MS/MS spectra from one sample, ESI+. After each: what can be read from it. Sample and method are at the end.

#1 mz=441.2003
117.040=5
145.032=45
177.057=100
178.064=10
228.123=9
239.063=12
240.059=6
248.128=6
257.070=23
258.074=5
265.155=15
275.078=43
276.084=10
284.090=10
[M+H]+ of C24H28N2O6; probably Diferuloyl putrescine, COc1cc(C=CC(=O)NCCCCNC(=O)C=Cc2ccc(O)c(OC)c2)ccc1O or a near isomer. Class: Cinnamic acids and derivatives. tR 3.6 min.
Assigned peaks: m/z 265.155 C14H21N2O3+ (loss of C10H8O3); m/z 257.070 C14H11NO4+•; m/z 228.123 C11H18NO4+; m/z 177.057 C13H7N+•
Candidates for C24H28N2O6 [M+H]+, with the chance of each: Diferuloyl putrescine, COc1cc(C=CC(=O)NCCCCNC(=O)C=Cc2ccc(O)c(OC)c2)ccc1O, p=38%; COc1cc(C=CC(=O)N(CCCCN)C(=O)C=Cc2ccc(O)c(OC)c2)ccc1O, p=7%; something else, p=55%

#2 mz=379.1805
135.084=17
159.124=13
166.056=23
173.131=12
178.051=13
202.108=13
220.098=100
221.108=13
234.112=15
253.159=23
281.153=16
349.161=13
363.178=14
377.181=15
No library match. Formula: undetermined. Fragments with one fitting formula: 159.124 C6H15N4O+. tR 3.6 min.

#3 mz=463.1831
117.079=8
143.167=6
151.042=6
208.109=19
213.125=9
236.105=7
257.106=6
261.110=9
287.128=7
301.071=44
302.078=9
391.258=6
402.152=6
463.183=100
[M+Na]+ of C24H28N2O6; probably Diferuloyl putrescine, COc1cc(C=CC(=O)NCCCCNC(=O)C=Cc2ccc(O)c(OC)c2)ccc1O or a near isomer. Class: Cinnamic acids and derivatives. This ion alone may not settle the call. tR 3.6 min.
Assigned peaks: m/z 463.183 precursor; m/z 257.106 C16H14N2Na+; m/z 236.105 C14H15NNaO+; m/z 208.109 C13H15NNa+

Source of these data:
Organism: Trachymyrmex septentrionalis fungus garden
Mass spectrometer: maXis
Run details: material: fungus garden; treatment: PBS control; extract: dichloromethane:methanol 2:1; time: day 0
Project: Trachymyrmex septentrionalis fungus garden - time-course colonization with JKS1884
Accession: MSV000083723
